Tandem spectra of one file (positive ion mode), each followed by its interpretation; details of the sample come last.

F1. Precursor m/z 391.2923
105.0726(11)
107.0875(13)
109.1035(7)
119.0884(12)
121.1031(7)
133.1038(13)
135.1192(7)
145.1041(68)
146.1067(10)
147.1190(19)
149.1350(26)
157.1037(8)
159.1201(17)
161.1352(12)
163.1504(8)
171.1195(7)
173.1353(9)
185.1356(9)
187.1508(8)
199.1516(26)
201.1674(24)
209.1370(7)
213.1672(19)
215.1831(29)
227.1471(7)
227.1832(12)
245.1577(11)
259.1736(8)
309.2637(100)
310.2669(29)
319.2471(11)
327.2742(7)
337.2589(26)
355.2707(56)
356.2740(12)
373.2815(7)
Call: Neutral losses: 2 H2O to 355.2707, 3 H2O to 337.2589. RT = 470 s

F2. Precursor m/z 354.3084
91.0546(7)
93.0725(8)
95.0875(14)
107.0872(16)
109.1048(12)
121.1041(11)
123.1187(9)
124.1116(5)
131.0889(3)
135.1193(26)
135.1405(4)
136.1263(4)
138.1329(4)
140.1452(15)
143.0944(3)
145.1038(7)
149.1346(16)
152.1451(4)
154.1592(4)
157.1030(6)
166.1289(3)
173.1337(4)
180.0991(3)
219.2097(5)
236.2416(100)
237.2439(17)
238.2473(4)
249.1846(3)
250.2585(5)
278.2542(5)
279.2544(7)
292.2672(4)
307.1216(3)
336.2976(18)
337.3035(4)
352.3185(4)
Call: Neutral losses: H2O to 336.2976. Fragments with one fitting formula: 124.1116 C8H14N+, 91.0546 C7H7+. RT = 440 s

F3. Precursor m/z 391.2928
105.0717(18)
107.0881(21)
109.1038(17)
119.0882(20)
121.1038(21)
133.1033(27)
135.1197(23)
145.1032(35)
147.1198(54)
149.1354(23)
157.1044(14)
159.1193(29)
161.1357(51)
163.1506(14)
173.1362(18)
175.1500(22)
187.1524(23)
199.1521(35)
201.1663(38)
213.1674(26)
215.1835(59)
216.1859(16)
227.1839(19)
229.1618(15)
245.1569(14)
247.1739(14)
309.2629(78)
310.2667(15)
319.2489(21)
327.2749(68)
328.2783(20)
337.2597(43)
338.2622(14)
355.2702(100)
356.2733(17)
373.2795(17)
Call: Neutral losses: H2O to 373.2795, 2 H2O to 355.2702, 3 H2O to 337.2597, CH2O2 + H2O to 327.2749. RT = 453 s

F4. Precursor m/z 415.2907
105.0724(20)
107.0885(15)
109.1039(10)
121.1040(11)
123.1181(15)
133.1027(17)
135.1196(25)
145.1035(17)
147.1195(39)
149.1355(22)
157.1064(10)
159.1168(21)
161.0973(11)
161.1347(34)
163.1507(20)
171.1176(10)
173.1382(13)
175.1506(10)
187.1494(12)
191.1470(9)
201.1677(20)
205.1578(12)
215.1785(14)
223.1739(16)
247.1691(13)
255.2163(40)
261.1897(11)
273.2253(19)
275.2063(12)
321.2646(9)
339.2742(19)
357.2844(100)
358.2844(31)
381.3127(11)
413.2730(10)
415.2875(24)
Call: Fragments with one fitting formula: 173.1382 C7H17N4O+, 159.1168 C12H15+. RT = 466 s

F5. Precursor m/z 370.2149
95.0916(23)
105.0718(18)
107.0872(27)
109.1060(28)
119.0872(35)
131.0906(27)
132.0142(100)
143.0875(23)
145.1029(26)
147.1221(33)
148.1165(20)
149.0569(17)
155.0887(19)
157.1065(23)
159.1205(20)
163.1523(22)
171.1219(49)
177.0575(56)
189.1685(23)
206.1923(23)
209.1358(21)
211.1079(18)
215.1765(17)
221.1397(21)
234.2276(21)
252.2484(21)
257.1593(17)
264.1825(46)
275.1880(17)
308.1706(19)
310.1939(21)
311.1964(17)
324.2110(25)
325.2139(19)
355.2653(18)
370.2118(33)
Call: Neutral losses: CH2O2 to 324.2110, C2H4O2 to 310.1939. RT = 433 s

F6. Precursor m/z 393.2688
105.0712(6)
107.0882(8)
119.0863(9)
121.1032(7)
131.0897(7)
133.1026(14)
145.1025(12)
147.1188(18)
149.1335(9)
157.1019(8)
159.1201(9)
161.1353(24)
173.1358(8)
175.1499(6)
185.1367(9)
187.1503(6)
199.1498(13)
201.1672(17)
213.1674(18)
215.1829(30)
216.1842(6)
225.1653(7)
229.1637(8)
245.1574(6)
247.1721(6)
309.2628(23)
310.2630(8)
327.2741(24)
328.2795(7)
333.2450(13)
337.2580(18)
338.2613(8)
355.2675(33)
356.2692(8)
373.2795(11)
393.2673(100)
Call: Neutral losses: C2H4O2 to 333.2450. Fragments with one fitting formula: 157.1019 C12H13+, 149.1335 C11H17+, 119.0863 C9H11+. RT = 455 s

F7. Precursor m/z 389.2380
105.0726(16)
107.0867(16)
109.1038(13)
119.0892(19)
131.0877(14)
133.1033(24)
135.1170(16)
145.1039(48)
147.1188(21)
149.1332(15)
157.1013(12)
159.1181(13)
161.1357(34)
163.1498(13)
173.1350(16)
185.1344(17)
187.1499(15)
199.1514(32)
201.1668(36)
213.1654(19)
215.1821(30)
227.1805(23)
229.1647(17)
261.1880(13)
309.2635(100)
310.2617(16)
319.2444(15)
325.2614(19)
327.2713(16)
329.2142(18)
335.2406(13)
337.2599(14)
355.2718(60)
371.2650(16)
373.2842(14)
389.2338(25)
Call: Neutral losses: C2H4O2 to 329.2142. Fragments with one fitting formula: 157.1013 C12H13+, 149.1332 C11H17+, 135.1170 C10H15+. RT = 468 s

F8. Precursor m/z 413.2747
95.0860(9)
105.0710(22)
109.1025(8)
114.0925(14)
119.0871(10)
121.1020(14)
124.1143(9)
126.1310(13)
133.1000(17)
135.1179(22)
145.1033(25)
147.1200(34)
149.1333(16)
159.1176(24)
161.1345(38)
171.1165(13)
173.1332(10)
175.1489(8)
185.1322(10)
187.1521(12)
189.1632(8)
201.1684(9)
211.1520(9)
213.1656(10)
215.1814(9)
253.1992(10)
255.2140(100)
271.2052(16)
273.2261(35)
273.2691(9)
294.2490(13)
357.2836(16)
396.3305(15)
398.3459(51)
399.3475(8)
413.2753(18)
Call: Fragments with one fitting formula: 171.1165 C13H15+, 159.1176 C12H15+, 149.1333 C11H17+, 121.1020 C9H13+, 95.0860 C7H11+. RT = 455 s

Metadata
The study covers: Homo sapiens, Rattus norvegicus
Instrument: maXis
Preparation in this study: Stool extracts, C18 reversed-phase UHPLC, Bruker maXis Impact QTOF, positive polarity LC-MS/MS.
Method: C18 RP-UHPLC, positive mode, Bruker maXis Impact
Material: stool
Project: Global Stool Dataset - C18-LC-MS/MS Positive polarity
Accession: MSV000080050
